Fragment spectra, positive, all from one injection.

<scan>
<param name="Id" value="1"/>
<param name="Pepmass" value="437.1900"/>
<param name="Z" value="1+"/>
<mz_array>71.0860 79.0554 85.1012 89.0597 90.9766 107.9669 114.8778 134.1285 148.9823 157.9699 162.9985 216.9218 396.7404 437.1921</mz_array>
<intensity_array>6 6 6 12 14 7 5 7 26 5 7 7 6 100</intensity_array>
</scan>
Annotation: Ion formula probably C24H30NaO6+. A better scan would help confirm this. Retention 7.4 min.

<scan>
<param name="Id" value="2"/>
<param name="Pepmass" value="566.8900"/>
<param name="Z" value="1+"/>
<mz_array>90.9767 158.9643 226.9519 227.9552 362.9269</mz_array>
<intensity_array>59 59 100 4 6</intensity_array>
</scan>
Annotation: Likely inorganic or metal-containing ion. Retention 7.5 min.

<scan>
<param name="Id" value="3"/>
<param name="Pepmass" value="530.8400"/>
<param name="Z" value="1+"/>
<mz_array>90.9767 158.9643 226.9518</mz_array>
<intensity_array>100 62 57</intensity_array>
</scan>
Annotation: Probably not a sample metabolite as such: salt cluster ion, C5H9O12Cl2Na7K+. Retention 7.6 min.

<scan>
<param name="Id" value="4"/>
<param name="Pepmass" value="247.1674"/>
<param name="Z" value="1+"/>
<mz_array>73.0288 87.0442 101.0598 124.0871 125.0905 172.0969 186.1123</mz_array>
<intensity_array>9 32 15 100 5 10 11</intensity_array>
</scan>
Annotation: Possibly a dimer of the ion at 124.0871. By mass alone: 87.0442 C4H7O2+, 73.0288 C3H5O2+. Retention 7.3 min.

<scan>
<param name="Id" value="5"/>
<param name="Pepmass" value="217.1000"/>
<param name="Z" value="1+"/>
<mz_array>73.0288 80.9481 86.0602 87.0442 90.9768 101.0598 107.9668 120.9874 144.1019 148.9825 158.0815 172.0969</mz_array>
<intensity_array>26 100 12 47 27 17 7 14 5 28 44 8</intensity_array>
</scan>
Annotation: By mass alone: 87.0442 C4H7O2+, 86.0602 C4H8NO+, 73.0288 C3H5O2+. Retention 7.4 min.

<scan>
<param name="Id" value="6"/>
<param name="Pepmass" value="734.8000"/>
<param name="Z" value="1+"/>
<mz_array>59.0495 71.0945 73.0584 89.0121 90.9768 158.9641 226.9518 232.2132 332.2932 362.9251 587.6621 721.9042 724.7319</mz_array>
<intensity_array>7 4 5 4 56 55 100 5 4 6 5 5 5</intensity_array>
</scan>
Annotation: Probably not a sample metabolite as such: salt cluster ion, C8H4O10Cl2F12Na6K+. Retention 7.6 min.

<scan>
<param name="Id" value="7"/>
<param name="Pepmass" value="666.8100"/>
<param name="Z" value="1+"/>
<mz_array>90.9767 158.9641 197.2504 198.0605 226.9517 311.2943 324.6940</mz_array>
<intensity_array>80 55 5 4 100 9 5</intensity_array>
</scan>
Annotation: Likely inorganic or metal-containing ion. Retention 7.6 min.

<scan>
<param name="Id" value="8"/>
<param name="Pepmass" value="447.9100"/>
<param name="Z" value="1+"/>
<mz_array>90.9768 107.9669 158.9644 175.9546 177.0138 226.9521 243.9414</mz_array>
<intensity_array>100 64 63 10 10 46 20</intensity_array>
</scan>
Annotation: Likely inorganic or metal-containing ion. Retention 7.3 min.

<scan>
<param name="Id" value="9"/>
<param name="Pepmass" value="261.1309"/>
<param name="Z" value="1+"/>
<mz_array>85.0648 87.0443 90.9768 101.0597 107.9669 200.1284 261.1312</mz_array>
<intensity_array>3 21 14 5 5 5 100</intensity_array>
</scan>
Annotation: Likely pentaethylene glycol, OCCOCCOCCOCCOCCO (C10H22O6, [M+Na]+). Class: Organooxygen compounds. Another ion of the same compound would help confirm this. Retention 7.4 min.

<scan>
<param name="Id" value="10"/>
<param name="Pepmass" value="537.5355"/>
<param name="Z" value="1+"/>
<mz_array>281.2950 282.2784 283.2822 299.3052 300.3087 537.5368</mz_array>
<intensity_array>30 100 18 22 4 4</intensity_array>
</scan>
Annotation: [M+H]+ of C34H68N2O2; a weak lead is N-[2-(hexadecanoylamino)ethyl]hexadecanamide, CCCCCCCCCCCCCCCC(=O)NCCNC(=O)CCCCCCCCCCCCCCC or something close to it. Class: Fatty Acyls. Retention 7.4 min.
Ranked candidates for C34H68N2O2 [M+H]+: N-[2-(hexadecanoylamino)ethyl]hexadecanamide, CCCCCCCCCCCCCCCC(=O)NCCNC(=O)CCCCCCCCCCCCCCC, p=0.68; not listed, p=0.32

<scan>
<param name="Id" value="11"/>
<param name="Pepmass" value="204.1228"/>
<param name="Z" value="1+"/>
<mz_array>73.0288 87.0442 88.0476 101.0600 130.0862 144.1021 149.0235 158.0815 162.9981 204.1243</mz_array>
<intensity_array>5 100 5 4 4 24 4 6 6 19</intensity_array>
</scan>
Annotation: Ion formula probably C9H18NO4+. Retention 7.4 min.

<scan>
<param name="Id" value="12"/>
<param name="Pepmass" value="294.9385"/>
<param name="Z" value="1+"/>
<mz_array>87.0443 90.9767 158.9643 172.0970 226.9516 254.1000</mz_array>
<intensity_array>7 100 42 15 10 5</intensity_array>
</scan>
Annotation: Likely inorganic or metal-containing ion. Retention 7.5 min.

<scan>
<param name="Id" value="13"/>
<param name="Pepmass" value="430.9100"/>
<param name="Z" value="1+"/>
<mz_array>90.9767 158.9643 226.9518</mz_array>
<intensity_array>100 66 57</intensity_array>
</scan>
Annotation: Likely inorganic or metal-containing ion. Retention 7.6 min.

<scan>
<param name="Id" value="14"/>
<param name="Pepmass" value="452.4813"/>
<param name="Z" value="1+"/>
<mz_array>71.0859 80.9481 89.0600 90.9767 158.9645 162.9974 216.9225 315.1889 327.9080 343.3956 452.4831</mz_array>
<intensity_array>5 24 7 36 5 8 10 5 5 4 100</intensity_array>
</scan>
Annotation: By mass alone: 89.0600 C4H9O2+, 71.0859 C5H11+. Retention 7.4 min.

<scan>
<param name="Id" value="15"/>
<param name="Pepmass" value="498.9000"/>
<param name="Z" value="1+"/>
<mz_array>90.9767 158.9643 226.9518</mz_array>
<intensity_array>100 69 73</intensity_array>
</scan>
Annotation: Probably not a sample metabolite as such: salt cluster ion, C7H3O10F6Na6+. Retention 7.5 min.

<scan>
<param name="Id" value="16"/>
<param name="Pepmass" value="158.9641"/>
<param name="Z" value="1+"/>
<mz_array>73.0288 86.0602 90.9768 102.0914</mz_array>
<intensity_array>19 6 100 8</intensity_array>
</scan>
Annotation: No confident match or formula. Retention 7.4 min.

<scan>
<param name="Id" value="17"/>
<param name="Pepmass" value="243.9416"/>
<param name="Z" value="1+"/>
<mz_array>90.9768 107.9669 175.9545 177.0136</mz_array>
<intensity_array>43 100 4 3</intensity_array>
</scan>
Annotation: Likely inorganic or metal-containing ion. Retention 7.5 min.

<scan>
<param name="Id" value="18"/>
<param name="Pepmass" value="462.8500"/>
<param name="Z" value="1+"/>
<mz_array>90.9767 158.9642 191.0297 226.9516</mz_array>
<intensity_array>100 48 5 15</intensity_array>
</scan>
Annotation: Probably not a sample metabolite as such: salt cluster ion, C4H8O10Cl2Na6K+. Retention 7.5 min.

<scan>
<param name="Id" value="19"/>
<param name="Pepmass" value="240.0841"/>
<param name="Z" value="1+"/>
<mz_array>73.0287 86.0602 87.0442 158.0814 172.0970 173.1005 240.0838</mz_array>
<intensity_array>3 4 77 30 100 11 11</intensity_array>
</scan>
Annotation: C9H15NNaO5+; most likely C9H15NO5 as [M+Na]+. No structure assigned. Another ion of the same compound would help confirm this. Retention 7.4 min.

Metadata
Species: Homo sapiens
Instrument: Q Exactive
Study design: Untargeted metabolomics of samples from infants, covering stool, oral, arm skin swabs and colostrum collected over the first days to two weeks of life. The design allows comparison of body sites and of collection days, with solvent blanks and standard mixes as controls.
Sample metadata: time: day 3; extract: ethanol-water (9:1); material: arm skin swab; method: C18 reverse phase, positive ESI, Q Exactive
Tags: SEED, untargeted metabolomics, fecal
